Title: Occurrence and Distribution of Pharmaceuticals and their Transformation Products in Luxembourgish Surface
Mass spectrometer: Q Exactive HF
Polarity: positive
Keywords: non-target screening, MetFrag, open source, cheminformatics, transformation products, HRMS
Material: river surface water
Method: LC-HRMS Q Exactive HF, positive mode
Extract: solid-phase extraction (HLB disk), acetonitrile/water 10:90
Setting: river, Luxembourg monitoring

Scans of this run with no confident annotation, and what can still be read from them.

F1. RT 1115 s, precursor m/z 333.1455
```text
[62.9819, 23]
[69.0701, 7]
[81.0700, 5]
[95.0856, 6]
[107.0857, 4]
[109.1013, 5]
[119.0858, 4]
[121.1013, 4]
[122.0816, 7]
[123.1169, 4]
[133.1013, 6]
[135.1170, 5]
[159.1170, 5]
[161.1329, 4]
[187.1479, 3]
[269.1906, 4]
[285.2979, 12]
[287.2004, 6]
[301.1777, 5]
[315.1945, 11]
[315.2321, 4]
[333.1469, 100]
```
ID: Ion formula probably C17H21N2O5+. This spectrum alone may not be enough to confirm it. (p = 0.56).
Peak assignments: 333.1469 C17H21N2O5+ precursor; 187.1479 C14H19+ (C3H2N2O5 lost); 161.1329 C12H17+ (C5H4N2O5 lost); 159.1170 C12H15+ (C5H6N2O5 lost); 135.1170 C10H15+ (C7H6N2O5 lost); 133.1013 C10H13+; 123.1169 C9H15+; 122.0816 C4H12NO3+; 121.1013 C9H13+; 119.0858 C9H11+; 109.1013 C8H13+; 107.0857 C8H11+; 95.0856 C7H11+; 81.0700 C6H9+; 69.0701 C5H9+

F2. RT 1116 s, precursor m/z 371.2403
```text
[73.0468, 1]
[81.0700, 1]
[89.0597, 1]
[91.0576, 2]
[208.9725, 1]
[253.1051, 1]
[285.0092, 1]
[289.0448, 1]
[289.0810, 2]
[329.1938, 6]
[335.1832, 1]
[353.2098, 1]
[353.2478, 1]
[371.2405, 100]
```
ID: Precursor loses C3H6 to 329.1938. Fragments with one fitting formula: 89.0597 C4H9O2+, 81.0700 C6H9+. No confident formula. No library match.

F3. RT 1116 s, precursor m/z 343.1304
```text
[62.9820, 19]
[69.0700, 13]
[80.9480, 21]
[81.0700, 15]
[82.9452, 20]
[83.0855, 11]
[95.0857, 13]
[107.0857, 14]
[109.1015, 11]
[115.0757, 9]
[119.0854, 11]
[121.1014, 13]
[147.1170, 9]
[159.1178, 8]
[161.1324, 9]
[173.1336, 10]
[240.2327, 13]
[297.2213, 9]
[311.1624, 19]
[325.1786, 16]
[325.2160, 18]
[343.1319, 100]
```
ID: Likely formula C18H24O4 ([M+K]+, ion C18H24KO4+). Another ion of the same compound would help confirm this. (p = 0.80).
Peak assignments: 343.1319 C18H24KO4+ precursor; 173.1336 C13H17+ (C5H7KO4 lost); 161.1324 C12H17+ (C6H7KO4 lost); 159.1178 C12H15+ (C6H9KO4 lost); 147.1170 C11H15+ (C7H9KO4 lost); 121.1014 C9H13+; 119.0854 C9H11+; 115.0757 C6H11O2+; 109.1015 C8H13+; 107.0857 C8H11+; 95.0857 C7H11+; 83.0855 C6H11+; 81.0700 C6H9+; 69.0700 C5H9+

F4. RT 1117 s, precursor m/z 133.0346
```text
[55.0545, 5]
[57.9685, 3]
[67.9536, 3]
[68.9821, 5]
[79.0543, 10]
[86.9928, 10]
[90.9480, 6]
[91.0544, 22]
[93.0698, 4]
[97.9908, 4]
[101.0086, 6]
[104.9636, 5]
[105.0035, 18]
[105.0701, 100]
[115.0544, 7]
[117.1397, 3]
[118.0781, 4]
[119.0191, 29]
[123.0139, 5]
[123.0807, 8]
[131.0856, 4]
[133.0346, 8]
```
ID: Probably not a sample metabolite as such: magnesium adduct ion, MgC3H9O4+. This scan alone may not settle the call. (p = 0.81)

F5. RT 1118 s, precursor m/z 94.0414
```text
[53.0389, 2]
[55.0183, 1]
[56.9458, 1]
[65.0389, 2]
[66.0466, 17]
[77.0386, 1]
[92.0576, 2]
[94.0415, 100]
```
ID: Precursor loses CO to 66.0466. Fragments with one fitting formula: 65.0389 C5H5+, 53.0389 C4H5+. No confident formula. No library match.

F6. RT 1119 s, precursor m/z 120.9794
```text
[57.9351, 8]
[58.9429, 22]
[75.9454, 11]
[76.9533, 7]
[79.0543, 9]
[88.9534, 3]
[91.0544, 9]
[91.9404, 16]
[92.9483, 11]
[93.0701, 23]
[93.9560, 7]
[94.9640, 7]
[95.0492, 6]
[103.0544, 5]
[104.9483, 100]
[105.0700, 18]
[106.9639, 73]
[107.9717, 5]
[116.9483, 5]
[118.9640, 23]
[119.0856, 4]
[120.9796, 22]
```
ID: Reads as inorganic or metal-containing ion. (p = 0.80)

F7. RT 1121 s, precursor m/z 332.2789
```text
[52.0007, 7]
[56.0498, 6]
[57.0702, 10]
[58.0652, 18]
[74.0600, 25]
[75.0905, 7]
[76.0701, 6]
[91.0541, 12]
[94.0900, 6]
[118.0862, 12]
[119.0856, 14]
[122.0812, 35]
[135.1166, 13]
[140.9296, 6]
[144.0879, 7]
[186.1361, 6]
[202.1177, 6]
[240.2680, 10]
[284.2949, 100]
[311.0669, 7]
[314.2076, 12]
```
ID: The ion is C18H38NO4+. This scan alone may not settle the call. (p = 0.95).
Peak assignments: 240.2680 C16H34N+ (C2H4O4 lost); 135.1166 C10H15+ (C8H23NO4 lost); 119.0856 C9H11+; 91.0541 C7H7+; 57.0702 C4H9+

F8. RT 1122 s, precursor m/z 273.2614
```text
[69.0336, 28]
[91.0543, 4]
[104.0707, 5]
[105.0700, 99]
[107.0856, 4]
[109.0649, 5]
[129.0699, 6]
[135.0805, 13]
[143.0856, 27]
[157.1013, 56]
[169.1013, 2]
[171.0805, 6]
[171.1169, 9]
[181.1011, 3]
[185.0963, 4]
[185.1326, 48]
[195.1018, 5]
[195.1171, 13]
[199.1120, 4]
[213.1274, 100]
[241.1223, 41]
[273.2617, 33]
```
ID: No confident formula. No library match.
